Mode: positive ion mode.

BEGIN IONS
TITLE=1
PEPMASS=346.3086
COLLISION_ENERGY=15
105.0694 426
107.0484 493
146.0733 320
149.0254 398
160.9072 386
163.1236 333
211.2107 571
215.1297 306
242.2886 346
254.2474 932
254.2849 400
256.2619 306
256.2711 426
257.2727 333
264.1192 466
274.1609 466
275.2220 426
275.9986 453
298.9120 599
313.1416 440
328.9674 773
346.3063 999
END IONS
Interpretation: Low-mass fragments fit 105.0694 C8H9+. Formula: undetermined. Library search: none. The spectrum may be mixed. It comes off at 1399 s.

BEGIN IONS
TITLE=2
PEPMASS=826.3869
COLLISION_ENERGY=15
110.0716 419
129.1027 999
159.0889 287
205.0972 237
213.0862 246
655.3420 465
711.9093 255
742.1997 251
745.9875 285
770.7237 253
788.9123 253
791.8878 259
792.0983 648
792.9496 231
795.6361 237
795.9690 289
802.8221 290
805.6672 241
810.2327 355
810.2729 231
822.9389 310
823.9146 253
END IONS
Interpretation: Low-mass fragments fit 129.1027 C6H13N2O+. Formula: undetermined. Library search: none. The spectrum may be mixed. It comes off at 880 s.

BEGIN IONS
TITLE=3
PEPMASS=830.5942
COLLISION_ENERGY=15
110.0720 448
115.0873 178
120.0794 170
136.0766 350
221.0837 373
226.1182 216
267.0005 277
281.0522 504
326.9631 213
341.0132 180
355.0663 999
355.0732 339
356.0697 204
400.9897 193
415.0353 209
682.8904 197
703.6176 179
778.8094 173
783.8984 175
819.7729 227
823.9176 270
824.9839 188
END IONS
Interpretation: Low-mass fragments fit 136.0766 C8H10NO+, 115.0873 C5H11N2O+. Formula: undetermined. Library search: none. The spectrum may be mixed. It comes off at 867 s.

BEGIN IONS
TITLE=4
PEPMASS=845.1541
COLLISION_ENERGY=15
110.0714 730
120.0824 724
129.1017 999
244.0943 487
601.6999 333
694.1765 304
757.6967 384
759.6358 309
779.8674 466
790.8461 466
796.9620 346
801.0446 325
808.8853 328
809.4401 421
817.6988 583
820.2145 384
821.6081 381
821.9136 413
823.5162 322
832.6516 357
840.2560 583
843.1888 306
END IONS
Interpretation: Low-mass fragments fit 110.0714 C5H8N3+. Formula: undetermined. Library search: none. The spectrum may be mixed. It comes off at 842 s.

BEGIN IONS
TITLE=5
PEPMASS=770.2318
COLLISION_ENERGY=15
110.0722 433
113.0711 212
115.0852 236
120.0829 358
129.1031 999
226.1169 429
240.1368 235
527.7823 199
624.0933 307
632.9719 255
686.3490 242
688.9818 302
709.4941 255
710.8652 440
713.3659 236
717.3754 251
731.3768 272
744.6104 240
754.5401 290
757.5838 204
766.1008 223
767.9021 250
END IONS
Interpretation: Low-mass fragments fit 129.1031 C6H13N2O+, 113.0711 C5H9N2O+. Formula: undetermined. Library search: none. The spectrum may be mixed. It comes off at 860 s.

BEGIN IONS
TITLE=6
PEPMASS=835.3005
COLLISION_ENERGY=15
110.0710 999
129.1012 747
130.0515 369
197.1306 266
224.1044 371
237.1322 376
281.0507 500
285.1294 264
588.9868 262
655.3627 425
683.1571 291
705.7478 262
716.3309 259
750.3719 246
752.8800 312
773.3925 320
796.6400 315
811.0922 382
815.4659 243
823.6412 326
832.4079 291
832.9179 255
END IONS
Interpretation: Low-mass fragments fit 110.0710 C5H8N3+. Formula: undetermined. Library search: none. The spectrum may be mixed. It comes off at 842 s.

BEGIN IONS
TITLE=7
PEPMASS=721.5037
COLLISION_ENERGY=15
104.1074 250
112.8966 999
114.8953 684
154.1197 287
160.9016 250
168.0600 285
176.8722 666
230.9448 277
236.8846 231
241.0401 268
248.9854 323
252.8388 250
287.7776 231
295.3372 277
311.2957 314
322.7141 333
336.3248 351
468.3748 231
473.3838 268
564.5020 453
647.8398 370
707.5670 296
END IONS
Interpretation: Low-mass fragments fit 104.1074 C5H14NO+. Formula: undetermined. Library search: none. It comes off at 1234 s.

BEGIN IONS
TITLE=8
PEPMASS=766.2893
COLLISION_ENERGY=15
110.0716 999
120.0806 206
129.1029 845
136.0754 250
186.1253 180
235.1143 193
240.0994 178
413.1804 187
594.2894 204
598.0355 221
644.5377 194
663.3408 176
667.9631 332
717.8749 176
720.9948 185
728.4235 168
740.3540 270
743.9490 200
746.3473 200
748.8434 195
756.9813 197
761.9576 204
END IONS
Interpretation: Low-mass fragments fit 129.1029 C6H13N2O+, 120.0806 C8H10N+. Formula: undetermined. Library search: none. The spectrum may be mixed. It comes off at 855 s.

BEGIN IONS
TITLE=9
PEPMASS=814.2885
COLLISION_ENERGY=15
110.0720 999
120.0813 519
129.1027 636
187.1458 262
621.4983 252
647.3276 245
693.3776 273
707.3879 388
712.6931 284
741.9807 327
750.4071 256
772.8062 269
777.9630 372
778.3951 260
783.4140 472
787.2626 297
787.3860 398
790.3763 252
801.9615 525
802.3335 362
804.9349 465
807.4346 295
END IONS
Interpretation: Low-mass fragments fit 129.1027 C6H13N2O+, 120.0813 C8H10N+. Formula: undetermined. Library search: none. The spectrum may be mixed. It comes off at 862 s.

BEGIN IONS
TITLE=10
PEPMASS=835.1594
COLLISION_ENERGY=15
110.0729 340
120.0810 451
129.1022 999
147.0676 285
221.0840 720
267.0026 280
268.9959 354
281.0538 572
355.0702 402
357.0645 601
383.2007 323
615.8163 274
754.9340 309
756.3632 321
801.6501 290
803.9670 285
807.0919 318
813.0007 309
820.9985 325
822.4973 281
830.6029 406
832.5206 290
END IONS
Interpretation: Low-mass fragments fit 120.0810 C8H10N+. Formula: undetermined. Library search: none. The spectrum may be mixed. It comes off at 877 s.

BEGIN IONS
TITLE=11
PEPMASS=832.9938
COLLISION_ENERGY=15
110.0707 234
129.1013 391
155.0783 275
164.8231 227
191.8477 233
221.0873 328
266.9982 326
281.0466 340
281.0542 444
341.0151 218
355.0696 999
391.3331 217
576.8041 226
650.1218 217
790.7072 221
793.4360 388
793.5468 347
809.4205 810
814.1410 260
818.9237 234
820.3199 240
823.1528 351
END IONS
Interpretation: Low-mass fragments fit 110.0707 C5H8N3+. Formula: undetermined. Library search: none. The spectrum may be mixed. It comes off at 878 s.

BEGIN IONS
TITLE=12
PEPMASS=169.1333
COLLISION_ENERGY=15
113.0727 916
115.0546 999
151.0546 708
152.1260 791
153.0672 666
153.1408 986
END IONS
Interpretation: Ion formula probably C9H17N2O+. This scan alone may not settle the call. Much of the strong signal is not assigned to this ion. It comes off at 1407 s.

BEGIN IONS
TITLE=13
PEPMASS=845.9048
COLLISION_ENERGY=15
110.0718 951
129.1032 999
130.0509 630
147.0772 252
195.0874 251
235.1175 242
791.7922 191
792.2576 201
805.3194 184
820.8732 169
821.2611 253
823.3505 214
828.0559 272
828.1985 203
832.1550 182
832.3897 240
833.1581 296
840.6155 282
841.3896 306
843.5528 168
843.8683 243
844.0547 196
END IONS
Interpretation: Low-mass fragments fit 130.0509 C5H8NO3+, 129.1032 C6H13N2O+. Formula: undetermined. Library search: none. The spectrum may be mixed. It comes off at 830 s.

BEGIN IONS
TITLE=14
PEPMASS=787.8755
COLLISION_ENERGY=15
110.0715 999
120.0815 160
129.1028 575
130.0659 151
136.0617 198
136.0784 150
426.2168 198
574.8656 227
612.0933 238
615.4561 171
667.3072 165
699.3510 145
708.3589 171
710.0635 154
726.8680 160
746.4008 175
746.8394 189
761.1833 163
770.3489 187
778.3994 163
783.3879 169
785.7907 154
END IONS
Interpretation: Low-mass fragments fit 130.0659 C9H8N+, 129.1028 C6H13N2O+, 120.0815 C8H10N+. Formula: undetermined. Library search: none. The spectrum may be mixed. It comes off at 825 s.

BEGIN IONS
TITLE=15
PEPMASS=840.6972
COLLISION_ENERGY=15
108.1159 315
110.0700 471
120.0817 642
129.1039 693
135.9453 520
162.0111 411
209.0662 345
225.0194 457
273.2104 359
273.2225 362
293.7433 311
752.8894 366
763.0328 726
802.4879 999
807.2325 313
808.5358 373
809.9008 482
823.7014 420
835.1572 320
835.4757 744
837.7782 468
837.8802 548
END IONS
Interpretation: Low-mass fragments fit 120.0817 C8H10N+. Formula: undetermined. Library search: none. The spectrum may be mixed. It comes off at 887 s.

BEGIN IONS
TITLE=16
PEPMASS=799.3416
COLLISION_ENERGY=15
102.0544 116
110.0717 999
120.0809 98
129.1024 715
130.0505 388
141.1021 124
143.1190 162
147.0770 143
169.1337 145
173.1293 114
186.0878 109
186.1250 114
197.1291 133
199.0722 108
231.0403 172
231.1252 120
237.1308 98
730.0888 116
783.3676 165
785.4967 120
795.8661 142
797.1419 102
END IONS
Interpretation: Low-mass fragments fit 130.0505 C5H8NO3+, 129.1024 C6H13N2O+, 120.0809 C8H10N+, 102.0544 C4H8NO2+. Formula: undetermined. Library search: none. The spectrum may be mixed. It comes off at 831 s.

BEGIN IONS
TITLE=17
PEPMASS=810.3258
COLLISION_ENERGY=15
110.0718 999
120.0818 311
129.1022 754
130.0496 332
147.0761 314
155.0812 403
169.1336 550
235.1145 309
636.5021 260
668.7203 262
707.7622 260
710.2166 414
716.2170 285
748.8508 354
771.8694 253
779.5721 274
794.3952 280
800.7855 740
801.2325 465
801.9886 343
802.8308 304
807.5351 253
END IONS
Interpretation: Low-mass fragments fit 147.0761 C5H11N2O3+, 130.0496 C5H8NO3+, 120.0818 C8H10N+. Formula: undetermined. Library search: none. The spectrum may be mixed. It comes off at 824 s.

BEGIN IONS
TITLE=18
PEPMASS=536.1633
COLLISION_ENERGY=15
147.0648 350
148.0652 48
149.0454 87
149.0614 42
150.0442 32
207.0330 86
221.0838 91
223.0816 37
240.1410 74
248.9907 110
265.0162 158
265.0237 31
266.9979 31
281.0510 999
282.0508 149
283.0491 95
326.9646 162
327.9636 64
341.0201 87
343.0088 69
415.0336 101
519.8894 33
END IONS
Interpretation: Likely siloxane background ion. (p = 0.95). It comes off at 1382 s.

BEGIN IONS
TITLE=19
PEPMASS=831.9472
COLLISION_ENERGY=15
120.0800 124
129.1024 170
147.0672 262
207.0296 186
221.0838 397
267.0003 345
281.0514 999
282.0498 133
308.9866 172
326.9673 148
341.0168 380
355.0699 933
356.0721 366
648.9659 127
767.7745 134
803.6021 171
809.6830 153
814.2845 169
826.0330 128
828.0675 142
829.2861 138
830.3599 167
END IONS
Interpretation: Formula: undetermined. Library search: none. The spectrum may be mixed. It comes off at 892 s.

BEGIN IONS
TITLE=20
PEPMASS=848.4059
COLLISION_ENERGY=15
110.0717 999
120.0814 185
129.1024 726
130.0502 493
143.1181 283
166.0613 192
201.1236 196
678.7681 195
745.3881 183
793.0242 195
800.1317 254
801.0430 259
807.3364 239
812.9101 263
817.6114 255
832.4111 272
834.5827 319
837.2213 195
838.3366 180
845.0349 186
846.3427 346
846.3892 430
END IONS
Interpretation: Low-mass fragments fit 143.1181 C7H15N2O+, 130.0502 C5H8NO3+, 129.1024 C6H13N2O+, 120.0814 C8H10N+. Formula: undetermined. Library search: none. The spectrum may be mixed. It comes off at 829 s.

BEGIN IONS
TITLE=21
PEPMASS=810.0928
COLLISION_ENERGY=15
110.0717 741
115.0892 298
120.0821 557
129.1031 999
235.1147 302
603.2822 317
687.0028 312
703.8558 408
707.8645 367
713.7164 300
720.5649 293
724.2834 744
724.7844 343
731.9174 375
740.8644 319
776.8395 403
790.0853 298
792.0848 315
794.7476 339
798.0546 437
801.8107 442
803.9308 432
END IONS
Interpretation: Losses from the precursor: H2O to 792.0848. Low-mass fragments fit 129.1031 C6H13N2O+. Formula: undetermined. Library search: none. The spectrum may be mixed. It comes off at 859 s.

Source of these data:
Mass spectrometer: Waters SYNAPT G2-S
